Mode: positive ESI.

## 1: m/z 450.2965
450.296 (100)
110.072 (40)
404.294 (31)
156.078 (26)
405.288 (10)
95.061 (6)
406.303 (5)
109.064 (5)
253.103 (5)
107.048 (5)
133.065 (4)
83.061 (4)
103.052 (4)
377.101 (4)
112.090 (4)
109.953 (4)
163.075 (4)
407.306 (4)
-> Ion C24H40N3O5+, likely [M+H]+ of C24H39N3O5; structure open. This scan alone may not settle the call. Confidence 0.74. RT 254 s.
Peak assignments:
  450.296: C24H40N3O5+ precursor
  404.294: C23H38N3O3+ (CH2O2 lost)
  163.075: C10H11O2+
  133.065: C9H9O+
  109.064: C7H9O+
  95.061: C5H7N2+
  83.061: C4H7N2+

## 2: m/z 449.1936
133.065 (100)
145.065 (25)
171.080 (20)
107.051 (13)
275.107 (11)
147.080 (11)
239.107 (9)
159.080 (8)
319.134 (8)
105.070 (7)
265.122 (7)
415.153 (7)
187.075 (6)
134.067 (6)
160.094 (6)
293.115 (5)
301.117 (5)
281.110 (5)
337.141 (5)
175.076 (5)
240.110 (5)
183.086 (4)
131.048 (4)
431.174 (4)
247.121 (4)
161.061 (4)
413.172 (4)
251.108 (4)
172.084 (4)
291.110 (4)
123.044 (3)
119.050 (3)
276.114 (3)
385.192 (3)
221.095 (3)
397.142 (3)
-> Ion C27H29O6+, likely [M+H]+ of C27H28O6; structure open. Confidence 0.86. RT 263 s.
Peak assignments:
  415.153: C26H23O5+ (CH6O lost)
  319.134: C21H19O3+ (C6H10O3 lost)
  275.107: C19H15O2+ (C8H14O4 lost)
  265.122: C18H17O2+ (C9H12O4 lost)
  239.107: C16H15O2+
  187.075: C12H11O2+
  183.086: C6H15O6+
  175.076: C11H11O2+
  171.080: C12H11O+
  159.080: C11H11O+
  147.080: C10H11O+
  145.065: C10H9O+
  133.065: C9H9O+
  131.048: C9H7O+
  105.070: C8H9+

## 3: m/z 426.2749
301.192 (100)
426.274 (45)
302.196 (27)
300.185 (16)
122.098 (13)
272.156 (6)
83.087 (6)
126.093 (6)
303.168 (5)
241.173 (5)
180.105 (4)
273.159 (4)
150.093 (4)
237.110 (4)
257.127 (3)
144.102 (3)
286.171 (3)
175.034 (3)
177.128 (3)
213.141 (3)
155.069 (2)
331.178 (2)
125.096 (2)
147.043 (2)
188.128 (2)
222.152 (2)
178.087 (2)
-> Tentative composition C25H36N3O3+. Confidence 0.69. RT 266 s.
Peak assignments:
  426.274: C25H36N3O3+ precursor
  303.168: C17H23N2O3+ (C8H13N lost)
  301.192: C18H25N2O2+ (C7H11NO lost)
  273.159: C16H21N2O2+ (C9H15NO lost)
  83.087: C6H11+

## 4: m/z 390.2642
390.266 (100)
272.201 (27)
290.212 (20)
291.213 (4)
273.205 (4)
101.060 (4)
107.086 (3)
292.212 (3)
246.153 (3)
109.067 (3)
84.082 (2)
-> Ion C23H36NO4+, likely [M+H]+ of C23H35NO4; structure open. Confidence 0.79. RT 269 s.
Peak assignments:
  390.266: C23H36NO4+ precursor
  290.212: C18H28NO2+ (C5H8O2 lost)
  272.201: C18H26NO+ (C5H10O3 lost)
  107.086: C8H11+
  101.060: C5H9O2+
  84.082: C5H10N+

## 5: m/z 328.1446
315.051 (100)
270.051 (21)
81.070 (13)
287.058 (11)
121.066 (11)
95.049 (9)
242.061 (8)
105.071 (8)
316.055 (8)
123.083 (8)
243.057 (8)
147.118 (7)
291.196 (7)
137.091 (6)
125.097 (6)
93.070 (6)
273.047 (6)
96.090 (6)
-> Low-mass fragments fit 147.118 C11H15+, 105.071 C8H9+, 93.070 C7H9+, 81.070 C6H9+. No confident formula. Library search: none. RT 270 s.

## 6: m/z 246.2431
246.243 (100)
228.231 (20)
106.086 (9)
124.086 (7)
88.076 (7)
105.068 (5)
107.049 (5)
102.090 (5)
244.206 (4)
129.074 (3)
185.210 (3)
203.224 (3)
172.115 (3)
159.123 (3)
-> Tentative composition C14H32NO2+. This scan alone may not settle the call. RT 272 s.

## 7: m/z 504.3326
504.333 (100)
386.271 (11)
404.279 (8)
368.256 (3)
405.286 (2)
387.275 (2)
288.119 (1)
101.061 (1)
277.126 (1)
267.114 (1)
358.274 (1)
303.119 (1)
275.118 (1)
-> Tentative composition C29H46NO6+. Confidence 0.69. RT 288 s.
Peak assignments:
  504.333: C29H46NO6+ precursor
  404.279: C24H38NO4+ (C5H8O2 lost)
  386.271: C24H36NO3+ (C5H10O3 lost)
  358.274: C23H36NO2+ (C6H10O4 lost)
  101.061: C5H9O2+

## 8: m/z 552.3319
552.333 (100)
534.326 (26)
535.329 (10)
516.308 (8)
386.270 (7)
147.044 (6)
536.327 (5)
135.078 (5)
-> Tentative composition C33H46NO6+. Confidence 0.82. RT 309 s.
Peak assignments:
  552.333: C33H46NO6+ precursor
  534.326: C33H44NO5+ (H2O lost)
  516.308: C33H42NO4+ (2 H2O lost)
  386.270: C24H36NO3+ (C9H10O3 lost)
  147.044: C9H7O2+

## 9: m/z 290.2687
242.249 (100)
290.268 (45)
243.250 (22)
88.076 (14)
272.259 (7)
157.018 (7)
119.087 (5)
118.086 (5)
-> Ion C16H36NO3+, likely [M+H]+ of C16H35NO3; structure open. Likely class: Organonitrogen compounds. Confidence 0.81. RT 318 s.
Chance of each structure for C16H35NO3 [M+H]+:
  N,N-bis(2-hydroxyethyl)dodecan-1-amine oxide, CCCCCCCCCCCC[N+]([O-])(CCO)CCO: 0.46
  other: 0.54
Peak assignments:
  290.268: C16H36NO3+ precursor
  272.259: C16H34NO2+ (H2O lost)
  242.249: C15H32NO+ (CH4O2 lost)
  119.087: C9H11+ (C7H25NO3 lost)
  118.086: C5H12NO2+ (C11H24O lost)
  88.076: C4H10NO+

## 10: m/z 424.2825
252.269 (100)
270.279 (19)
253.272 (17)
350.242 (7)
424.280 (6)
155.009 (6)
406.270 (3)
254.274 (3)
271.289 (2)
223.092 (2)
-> Probably LPE O-15:1, C20H42NO6P, as [M+H]+. Confidence 0.90. RT 373 s.
Peak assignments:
  424.280: C20H43NO6P+ precursor
  270.279: C17H36NO+ (C3H7O5P lost)
  252.269: C17H34N+ (C3H9O6P lost)

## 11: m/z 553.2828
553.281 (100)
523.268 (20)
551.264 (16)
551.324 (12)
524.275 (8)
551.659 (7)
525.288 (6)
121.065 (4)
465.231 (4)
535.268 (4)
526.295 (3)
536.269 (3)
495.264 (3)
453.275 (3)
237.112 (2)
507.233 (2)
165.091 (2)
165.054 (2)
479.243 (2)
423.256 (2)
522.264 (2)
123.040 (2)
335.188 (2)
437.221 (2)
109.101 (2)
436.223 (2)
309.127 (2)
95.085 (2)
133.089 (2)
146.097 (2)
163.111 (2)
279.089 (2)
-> Precursor loses CO to 525.288. Low-mass fragments fit 146.097 C10H12N+, 109.101 C8H13+. No confident formula. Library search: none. RT 408 s.

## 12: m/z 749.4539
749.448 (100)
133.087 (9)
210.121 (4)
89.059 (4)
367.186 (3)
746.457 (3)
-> Tentative composition C34H69O17+. This scan alone may not settle the call. RT 410 s.

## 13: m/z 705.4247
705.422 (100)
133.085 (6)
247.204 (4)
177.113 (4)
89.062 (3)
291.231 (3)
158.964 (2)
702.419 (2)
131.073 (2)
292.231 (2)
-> Tentative composition C32H65O16+. This scan alone may not settle the call. Confidence 0.75. RT 412 s.
Chance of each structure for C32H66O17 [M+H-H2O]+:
  HO-PEG16-OH, OCCOCCOCCOCCOCCOCCOCCOCCOCCOCCOCCOCCOCCOCCOCCOCCO: 0.30
  other: 0.70
Peak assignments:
  705.422: C32H65O16+ precursor
  291.231: C19H31O2+
  247.204: C17H27O+
  177.113: C8H17O4+
  133.085: C6H13O3+

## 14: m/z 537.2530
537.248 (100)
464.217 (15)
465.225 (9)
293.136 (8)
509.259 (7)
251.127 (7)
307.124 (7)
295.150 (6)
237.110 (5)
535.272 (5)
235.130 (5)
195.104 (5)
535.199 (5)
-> Ion C32H33N4O4+, likely [M+H]+ of C32H32N4O4; structure open. This scan alone may not settle the call. Confidence 0.72. RT 446 s.
Chance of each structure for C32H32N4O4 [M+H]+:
  C=Cc1c(C)c2cc3nc(cc4[nH]c(cc5nc(cc1[nH]2)C(C)=C5CC)c(C)c4C(=O)O)C(CCC(=O)O)=C3C: 0.08
  CCC1=C(C)C2=CC3=NC(=CC4=NC(=CC5=NC(=CC1=N2)C(C)=C5)C(C)=C4CCC(=O)O)C(CCC(=O)O)=C3C: 0.04
  other: 0.88
Peak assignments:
  537.248: C32H33N4O4+ precursor
  509.259: C31H33N4O3+ (CO lost)
  307.124: C22H15N2+
  295.150: C23H19+

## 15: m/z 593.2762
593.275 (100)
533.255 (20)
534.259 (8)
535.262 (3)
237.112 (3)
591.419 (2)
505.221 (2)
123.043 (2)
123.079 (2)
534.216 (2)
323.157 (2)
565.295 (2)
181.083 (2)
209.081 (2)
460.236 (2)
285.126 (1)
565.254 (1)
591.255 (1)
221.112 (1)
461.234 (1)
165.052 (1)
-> Tentative composition C32H42NaO9+. This scan alone may not settle the call. Confidence 0.71. RT 489 s.
Peak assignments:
  593.275: C32H42NaO9+ precursor
  461.234: C29H33O5+ (C3H9NaO4 lost)
  237.112: C13H17O4+
  209.081: C11H13O4+
  181.083: C8H14NaO3+
  165.052: C7H10NaO3+
  123.043: C5H8NaO2+

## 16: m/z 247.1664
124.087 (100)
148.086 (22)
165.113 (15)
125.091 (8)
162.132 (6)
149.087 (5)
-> Tentative composition C12H19N6+. Confidence 0.74. RT 502 s.
Peak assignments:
  165.113: C8H13N4+ (C4H6N2 lost)
  124.087: C6H10N3+ (C6H9N3 lost)

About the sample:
Sample origin: Ceratotherium simum simum
MS platform: maXis
Preparation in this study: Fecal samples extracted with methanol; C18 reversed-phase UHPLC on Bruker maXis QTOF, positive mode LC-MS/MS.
Run details: extract: methanol; method: C18 UHPLC, Bruker maXis QTOF, positive mode; material: feces
Data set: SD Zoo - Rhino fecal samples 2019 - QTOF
Keywords: rhino, transition, fecal metabolome
